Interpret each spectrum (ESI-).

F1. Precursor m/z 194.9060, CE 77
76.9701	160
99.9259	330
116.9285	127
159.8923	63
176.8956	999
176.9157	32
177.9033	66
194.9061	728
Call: Reads as inorganic or metal-containing ion. Confidence 0.80. tR 1069 s.

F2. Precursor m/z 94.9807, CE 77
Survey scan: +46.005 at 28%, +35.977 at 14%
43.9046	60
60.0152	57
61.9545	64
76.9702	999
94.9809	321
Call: Ion CH3O3S-, likely [M-H]- of CH4O3S; structure open. This scan alone may not settle the call. Confidence 0.78. tR 1069 s.
Chance of each structure for CH4O3S [M-H]-: 0.29 Methanesulfonic acid, CS(=O)(=O)O; 0.04 C=S(=O)(O)O; 0.03 hydroxymethanesulfinic acid, O=S(O)CO; 0.64 none of these
Assigned peaks: 76.9702: CHO2S-; 94.9809: CH3O3S- (precursor)

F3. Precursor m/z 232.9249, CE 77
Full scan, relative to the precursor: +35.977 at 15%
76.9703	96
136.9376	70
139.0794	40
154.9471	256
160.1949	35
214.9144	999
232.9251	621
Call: Reads as inorganic or metal-containing ion. Confidence 0.80. tR 1070 s.

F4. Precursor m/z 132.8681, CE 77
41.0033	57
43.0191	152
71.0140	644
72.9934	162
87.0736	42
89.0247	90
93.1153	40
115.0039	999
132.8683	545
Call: No confident match or formula. The spectrum may be mixed. tR 1070 s.

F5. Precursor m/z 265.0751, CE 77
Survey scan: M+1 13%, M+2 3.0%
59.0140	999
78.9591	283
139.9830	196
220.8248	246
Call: The ion is C10H17O6S-. This scan alone may not settle the call. Confidence 0.94. tR 1070 s.
Assigned peaks: 59.0140: C2H3O2-

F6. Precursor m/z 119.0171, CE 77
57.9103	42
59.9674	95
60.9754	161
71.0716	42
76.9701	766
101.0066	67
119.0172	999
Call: Ion formula probably C4H7O2S-. Likely class: Sulfonyls. Confidence 0.51. tR 1071 s.
Assigned peaks: 60.9754: CHOS-; 76.9701: CHO2S-; 101.0066: C4H5OS-; 119.0172: C4H7O2S- (precursor)

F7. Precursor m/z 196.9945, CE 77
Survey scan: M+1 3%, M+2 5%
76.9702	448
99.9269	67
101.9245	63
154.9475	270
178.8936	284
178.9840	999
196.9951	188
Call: Reads as inorganic or metal-containing ion. Confidence 0.80. tR 1071 s.

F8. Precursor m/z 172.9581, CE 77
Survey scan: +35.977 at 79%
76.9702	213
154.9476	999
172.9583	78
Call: Ion formula probably C2H5O5S2-. This scan alone may not settle the call. Confidence 0.70. tR 1072 s.
Assigned peaks: 76.9702: CHO2S-; 154.9476: C2H3O4S2-; 172.9583: C2H5O5S2- (precursor)

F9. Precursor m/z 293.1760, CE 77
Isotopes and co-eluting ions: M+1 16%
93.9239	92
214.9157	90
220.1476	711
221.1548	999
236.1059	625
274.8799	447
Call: Candidate ion formulas, none certain: C17H25O4- (score 0.86, explains 67%). tR 1072 s.

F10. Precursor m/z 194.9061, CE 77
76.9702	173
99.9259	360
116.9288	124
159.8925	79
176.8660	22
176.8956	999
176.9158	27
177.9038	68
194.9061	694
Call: Reads as inorganic or metal-containing ion. Confidence 0.80. tR 1072 s.

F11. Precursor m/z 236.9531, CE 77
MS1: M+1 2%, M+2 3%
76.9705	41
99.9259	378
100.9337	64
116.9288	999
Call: Reads as inorganic or metal-containing ion. This scan alone may not settle the call. Confidence 0.78. tR 1073 s.

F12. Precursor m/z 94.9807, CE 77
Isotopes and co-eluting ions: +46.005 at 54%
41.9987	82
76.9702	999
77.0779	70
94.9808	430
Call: Ion formula probably CH3O3S-. Confidence 0.62. tR 1073 s.
Assigned peaks: 76.9702: CHO2S-; 94.9808: CH3O3S- (precursor)

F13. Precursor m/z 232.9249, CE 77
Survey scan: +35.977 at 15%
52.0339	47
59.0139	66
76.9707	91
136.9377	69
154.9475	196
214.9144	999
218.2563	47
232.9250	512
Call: Reads as inorganic or metal-containing ion. Confidence 0.80. tR 1074 s.

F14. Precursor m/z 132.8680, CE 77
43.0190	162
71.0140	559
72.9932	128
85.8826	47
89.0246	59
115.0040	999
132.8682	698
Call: Not annotated. The spectrum may be mixed. tR 1074 s.

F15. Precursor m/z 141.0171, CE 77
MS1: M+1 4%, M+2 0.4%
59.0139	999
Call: Ion formula probably C4H6NaO4-. This ion alone may not settle the call. Confidence 0.83. tR 1074 s.
Assigned peaks: 59.0139: C2H3O2-

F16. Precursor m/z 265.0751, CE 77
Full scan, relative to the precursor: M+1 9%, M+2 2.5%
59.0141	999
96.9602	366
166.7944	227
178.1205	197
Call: Ion formula probably C10H17O6S-. Confidence 0.76. tR 1074 s.
Assigned peaks: 59.0141: C2H3O2-; 96.9602: HO4S-

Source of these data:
Instrument: Thermo Orbitrap Exploris 240
Preparation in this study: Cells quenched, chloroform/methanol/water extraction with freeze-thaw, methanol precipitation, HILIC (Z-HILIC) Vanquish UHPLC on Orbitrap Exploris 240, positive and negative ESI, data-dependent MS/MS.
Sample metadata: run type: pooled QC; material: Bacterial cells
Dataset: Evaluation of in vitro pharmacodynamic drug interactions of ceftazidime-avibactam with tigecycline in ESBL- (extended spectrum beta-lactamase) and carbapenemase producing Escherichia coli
